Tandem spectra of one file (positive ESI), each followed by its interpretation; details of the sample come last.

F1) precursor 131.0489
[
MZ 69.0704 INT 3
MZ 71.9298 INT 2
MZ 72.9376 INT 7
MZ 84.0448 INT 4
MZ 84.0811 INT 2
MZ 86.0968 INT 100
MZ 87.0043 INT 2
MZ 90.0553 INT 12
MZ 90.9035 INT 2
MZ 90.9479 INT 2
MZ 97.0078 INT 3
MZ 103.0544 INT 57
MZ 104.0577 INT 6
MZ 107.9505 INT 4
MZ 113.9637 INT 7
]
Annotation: Losses from the precursor: CO to 103.0544. By mass alone: 103.0544 C8H7+. Eluted at 0.5 min.

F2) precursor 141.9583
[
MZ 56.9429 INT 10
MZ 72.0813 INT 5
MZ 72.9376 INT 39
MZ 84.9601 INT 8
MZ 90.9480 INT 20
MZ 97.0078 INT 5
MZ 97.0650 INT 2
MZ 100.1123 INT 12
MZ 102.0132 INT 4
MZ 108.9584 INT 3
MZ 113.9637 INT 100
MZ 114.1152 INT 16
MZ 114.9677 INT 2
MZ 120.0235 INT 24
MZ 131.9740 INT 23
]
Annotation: Likely inorganic or metal-containing ion. Eluted at 0.5 min.

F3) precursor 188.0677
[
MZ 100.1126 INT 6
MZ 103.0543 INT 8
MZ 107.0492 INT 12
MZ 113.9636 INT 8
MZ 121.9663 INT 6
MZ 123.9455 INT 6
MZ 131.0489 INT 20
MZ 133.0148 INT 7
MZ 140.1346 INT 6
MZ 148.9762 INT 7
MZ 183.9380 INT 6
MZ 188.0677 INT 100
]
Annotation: Peaks explained: 131.0489 C9H7O+, 107.0492 C7H7O+, 103.0543 C8H7+. C9H11NNaO2+; most likely C9H11NO2 as [M+Na]+. No structure assigned. Eluted at 0.5 min.

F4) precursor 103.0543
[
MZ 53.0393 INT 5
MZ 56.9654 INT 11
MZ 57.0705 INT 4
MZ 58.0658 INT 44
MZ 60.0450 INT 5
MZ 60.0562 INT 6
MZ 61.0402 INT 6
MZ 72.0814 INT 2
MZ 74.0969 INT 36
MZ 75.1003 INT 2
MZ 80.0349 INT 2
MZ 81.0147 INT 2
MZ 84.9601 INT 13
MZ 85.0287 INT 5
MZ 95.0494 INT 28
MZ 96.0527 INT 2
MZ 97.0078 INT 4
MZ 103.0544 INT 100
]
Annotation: Best ion formula, uncertain: C8H7+. The call may need more than this one scan. Eluted at 0.5 min.

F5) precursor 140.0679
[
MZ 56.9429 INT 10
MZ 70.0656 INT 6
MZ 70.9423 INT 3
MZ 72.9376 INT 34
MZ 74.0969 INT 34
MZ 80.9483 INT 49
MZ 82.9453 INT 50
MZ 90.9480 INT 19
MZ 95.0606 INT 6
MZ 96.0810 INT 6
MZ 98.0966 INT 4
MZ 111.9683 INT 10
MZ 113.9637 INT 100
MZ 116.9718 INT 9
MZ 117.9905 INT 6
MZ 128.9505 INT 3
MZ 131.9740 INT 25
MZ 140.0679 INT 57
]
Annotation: Likely inorganic or metal-containing ion. A better scan would help confirm this. Eluted at 0.3 min.

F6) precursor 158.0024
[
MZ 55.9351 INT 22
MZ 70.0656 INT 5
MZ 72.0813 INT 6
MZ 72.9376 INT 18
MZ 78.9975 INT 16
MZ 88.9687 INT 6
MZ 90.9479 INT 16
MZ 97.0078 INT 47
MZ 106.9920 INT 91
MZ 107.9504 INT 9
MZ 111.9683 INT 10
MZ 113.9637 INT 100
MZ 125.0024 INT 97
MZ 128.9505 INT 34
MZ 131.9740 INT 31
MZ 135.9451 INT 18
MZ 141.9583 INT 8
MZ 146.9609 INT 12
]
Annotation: Likely inorganic or metal-containing ion. A better scan would help confirm this. Eluted at 0.4 min.

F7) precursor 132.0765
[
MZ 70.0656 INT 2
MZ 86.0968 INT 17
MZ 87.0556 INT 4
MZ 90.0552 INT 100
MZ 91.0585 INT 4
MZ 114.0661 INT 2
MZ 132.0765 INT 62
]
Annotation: [M+H]+ of C4H9N3O2, probably Creatine, CN(CC(=O)O)C(=N)N. Likely class: Carboxylic acids and derivatives. Eluted at 0.3 min.
Chance of each structure for C4H9N3O2 [M+H]+: 0.89 Creatine, CN(CC(=O)O)C(=N)N; 0.11 something else

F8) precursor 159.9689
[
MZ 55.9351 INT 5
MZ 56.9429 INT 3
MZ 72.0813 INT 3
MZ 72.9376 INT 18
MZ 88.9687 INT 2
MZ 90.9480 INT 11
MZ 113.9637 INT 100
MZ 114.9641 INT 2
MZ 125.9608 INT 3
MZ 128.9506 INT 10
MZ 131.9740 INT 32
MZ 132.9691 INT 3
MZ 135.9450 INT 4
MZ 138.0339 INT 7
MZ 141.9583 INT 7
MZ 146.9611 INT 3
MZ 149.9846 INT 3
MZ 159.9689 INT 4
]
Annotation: Likely inorganic or metal-containing ion. Eluted at 0.5 min.

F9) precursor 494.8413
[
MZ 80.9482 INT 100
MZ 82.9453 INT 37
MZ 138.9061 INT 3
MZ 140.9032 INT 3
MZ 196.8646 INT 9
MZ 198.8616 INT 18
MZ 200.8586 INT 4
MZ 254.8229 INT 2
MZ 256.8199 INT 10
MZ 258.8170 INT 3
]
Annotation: Likely inorganic or metal-containing ion. Eluted at 0.3 min.

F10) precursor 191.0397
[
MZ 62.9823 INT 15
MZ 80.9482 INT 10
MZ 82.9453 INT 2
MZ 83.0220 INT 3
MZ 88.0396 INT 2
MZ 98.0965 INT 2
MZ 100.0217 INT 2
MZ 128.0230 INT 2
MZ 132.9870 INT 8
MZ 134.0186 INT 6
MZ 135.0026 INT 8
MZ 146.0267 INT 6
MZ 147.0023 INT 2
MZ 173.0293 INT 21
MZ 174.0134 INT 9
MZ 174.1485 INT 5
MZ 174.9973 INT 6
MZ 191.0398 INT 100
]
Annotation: Losses from the precursor: NH3 to 174.0134, H2O to 173.0293. Eluted at 0.3 min.

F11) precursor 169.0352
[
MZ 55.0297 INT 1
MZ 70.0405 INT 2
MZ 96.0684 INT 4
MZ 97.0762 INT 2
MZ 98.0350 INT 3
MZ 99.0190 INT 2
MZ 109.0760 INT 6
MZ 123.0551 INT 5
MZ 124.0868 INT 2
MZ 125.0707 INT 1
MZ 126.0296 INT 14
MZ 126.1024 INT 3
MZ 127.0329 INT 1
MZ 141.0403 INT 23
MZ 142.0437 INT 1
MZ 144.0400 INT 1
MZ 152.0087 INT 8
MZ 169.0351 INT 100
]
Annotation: Main product ions: 141.0403 C4H5N4O2+, 126.0296 C4H4N3O2+, 99.0190 C3H3N2O2+, 98.0350 C3H4N3O+. [M+H]+ of C5H4N4O3, probably Uric acid, O=c1[nH]c(=O)c2[nH]c(O)nc2[nH]1. Likely class: Imidazopyrimidines. Eluted at 0.3 min.
Chance of each structure for C5H4N4O3 [M+H]+: 0.87 Uric acid, O=c1[nH]c(=O)c2[nH]c(O)nc2[nH]1; 0.04 2,4-dihydro-1H-pyrazolo[4,3-d]pyrimidine-3,5,7-trione, O=c1[nH]c(=O)c2[nH][nH]c(=O)c2[nH]1; 0.09 something else

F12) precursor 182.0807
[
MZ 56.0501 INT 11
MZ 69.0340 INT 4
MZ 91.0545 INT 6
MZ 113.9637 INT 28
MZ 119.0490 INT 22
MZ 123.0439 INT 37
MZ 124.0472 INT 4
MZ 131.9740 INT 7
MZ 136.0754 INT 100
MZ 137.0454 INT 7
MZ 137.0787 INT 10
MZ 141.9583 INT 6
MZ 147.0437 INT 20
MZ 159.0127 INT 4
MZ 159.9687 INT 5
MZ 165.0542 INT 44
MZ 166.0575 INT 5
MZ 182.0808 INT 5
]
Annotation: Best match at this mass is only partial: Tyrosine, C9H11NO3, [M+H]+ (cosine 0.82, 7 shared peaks). Formula candidates: C9H12NO3+, score 0.92. If right, neutral C9H11NO3, [M+H]+. Under C9H12NO3+: fragment formulas: 165.0542 C9H9O3+, 136.0754 C8H10NO+. Losses from the precursor: NH3 to 165.0542, H2O + NH3 to 147.0437, CH2O2 to 136.0754. Eluted at 0.3 min.

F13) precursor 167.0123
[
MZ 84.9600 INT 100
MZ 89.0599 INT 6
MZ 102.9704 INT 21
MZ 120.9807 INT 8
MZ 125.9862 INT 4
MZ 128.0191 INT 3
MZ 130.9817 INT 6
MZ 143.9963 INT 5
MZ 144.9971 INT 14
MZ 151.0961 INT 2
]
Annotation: Likely inorganic or metal-containing ion. Eluted at 0.4 min.

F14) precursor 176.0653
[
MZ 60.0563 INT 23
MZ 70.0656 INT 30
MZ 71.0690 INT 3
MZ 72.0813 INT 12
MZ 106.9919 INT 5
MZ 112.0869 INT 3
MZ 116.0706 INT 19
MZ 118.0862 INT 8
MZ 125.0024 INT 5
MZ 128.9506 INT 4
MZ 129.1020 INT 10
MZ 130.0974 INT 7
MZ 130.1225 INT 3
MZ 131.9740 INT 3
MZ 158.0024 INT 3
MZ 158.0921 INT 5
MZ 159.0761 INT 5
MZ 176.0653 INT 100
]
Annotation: No annotation. Eluted at 0.4 min.

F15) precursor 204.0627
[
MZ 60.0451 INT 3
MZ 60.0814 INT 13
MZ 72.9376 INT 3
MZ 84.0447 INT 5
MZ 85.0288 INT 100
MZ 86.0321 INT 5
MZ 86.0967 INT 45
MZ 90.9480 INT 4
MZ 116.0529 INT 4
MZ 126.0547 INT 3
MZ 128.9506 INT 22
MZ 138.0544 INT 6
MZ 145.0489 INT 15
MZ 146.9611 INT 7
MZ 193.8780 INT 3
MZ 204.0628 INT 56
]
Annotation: Best ion formula, uncertain: C9H11NNaO3+. Another ion of the same compound would help confirm this. Eluted at 0.4 min.

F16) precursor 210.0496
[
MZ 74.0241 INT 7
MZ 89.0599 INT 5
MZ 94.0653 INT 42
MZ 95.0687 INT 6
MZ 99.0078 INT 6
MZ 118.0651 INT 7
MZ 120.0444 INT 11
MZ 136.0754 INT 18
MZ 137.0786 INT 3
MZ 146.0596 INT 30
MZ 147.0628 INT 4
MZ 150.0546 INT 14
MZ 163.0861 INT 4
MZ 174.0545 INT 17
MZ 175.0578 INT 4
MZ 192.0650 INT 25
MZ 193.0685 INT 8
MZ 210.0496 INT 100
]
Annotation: By mass alone: 99.0078 C4H3O3+, 89.0599 C4H9O2+. Eluted at 0.5 min.

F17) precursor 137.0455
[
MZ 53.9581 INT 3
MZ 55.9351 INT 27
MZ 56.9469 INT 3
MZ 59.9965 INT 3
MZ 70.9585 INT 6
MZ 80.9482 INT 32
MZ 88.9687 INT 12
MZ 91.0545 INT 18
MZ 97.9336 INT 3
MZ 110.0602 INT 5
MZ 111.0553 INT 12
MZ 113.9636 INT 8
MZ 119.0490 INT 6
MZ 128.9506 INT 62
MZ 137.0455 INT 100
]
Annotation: The ion is C5H5N4O+. A better scan would help confirm this. Much of the strong signal is not assigned to this ion. Eluted at 0.4 min.

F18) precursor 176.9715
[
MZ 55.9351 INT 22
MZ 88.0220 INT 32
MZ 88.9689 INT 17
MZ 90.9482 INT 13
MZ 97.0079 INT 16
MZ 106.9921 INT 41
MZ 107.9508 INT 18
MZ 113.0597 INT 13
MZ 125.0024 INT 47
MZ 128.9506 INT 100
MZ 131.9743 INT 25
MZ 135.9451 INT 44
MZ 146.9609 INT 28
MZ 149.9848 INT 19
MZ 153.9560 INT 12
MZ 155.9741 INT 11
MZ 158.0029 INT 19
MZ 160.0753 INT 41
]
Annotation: Likely inorganic or metal-containing ion. Eluted at 0.5 min.

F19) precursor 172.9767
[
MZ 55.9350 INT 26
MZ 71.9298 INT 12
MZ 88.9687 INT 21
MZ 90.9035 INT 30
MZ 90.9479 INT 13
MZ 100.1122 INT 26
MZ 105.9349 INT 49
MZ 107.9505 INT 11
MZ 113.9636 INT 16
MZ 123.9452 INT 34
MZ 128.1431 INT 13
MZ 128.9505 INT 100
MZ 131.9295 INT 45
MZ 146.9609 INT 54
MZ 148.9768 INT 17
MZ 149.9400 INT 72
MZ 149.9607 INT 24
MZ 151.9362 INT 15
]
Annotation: Likely inorganic or metal-containing ion. Eluted at 0.4 min.

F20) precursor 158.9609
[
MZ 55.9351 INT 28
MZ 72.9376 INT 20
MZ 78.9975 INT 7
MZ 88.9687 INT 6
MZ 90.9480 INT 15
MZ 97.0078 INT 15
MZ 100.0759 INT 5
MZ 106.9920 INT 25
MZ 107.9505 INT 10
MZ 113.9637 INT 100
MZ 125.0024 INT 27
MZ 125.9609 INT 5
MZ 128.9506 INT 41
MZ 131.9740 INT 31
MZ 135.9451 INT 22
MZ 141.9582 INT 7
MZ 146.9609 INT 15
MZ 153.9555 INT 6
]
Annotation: Likely inorganic or metal-containing ion. Eluted at 0.6 min.

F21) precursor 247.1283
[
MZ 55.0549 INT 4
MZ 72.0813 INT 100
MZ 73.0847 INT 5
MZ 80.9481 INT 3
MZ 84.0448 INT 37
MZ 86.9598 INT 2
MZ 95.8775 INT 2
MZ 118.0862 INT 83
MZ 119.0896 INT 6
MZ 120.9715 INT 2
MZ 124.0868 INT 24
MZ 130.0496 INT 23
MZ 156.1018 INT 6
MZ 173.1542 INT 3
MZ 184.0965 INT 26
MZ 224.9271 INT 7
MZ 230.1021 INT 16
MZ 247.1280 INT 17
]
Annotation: Fragments: 230.1021 C10H16NO5+, 184.0965 C9H14NO3+, 130.0496 C5H8NO3+, 118.0862 C5H12NO2+, 84.0448 C4H6NO+, 72.0813 C4H10N+. Tentatively gamma-glutamylvaline, CC(C)C(NC(=O)CCC(N)C(=O)O)C(=O)O (C10H18N2O5, [M+H]+). Likely class: Carboxylic acids and derivatives. Eluted at 0.5 min.
Chance of each structure for C10H18N2O5 [M+H]+: 0.70 gamma-glutamylvaline, CC(C)C(NC(=O)CCC(N)C(=O)O)C(=O)O; 0.04 2-amino-5-[[(1S)-1-carboxybutyl]amino]-5-oxopentanoic acid, CCCC(NC(=O)CCC(N)C(=O)O)C(=O)O; 0.26 something else

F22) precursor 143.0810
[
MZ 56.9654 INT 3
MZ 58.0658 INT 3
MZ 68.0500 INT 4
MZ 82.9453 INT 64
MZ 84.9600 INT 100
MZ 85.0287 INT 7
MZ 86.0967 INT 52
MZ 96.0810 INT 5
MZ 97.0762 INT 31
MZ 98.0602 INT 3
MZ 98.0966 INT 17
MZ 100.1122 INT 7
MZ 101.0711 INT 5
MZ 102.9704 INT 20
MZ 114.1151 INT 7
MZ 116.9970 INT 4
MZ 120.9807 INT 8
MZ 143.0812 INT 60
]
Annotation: Best ion formula, uncertain: C6H11N2O2+. Much of the strong signal is not assigned to this ion. Eluted at 0.3 min.

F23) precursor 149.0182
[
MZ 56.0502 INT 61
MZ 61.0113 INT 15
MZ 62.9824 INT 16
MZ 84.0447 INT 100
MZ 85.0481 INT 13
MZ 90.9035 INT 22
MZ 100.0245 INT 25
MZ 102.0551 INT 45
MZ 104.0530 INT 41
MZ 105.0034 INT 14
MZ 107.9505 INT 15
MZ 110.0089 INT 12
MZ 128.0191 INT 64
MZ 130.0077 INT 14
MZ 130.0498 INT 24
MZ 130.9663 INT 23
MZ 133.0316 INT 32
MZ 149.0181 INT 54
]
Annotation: No annotation. Eluted at 0.4 min.

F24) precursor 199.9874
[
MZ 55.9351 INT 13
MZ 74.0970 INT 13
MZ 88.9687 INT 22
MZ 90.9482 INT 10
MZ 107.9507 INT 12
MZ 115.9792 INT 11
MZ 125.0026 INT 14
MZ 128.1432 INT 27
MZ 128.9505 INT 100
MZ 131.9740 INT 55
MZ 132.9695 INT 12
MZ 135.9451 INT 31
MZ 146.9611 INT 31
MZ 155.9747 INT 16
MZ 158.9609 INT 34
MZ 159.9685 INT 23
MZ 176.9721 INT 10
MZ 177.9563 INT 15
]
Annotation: Likely inorganic or metal-containing ion. Eluted at 0.5 min.

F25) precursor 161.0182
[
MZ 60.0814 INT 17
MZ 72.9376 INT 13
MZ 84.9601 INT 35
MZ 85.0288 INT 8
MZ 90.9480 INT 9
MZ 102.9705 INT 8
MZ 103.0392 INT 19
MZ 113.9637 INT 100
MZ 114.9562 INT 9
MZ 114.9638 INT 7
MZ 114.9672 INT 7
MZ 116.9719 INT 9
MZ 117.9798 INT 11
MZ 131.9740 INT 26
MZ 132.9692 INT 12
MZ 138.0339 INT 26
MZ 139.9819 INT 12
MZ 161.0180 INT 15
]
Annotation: Likely inorganic or metal-containing ion. Eluted at 0.5 min.

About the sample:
Source: Homo sapiens
Mass spectrometer: Q Exactive
Study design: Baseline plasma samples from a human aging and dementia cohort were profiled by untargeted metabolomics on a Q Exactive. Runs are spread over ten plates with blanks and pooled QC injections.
Material: blood plasma
Data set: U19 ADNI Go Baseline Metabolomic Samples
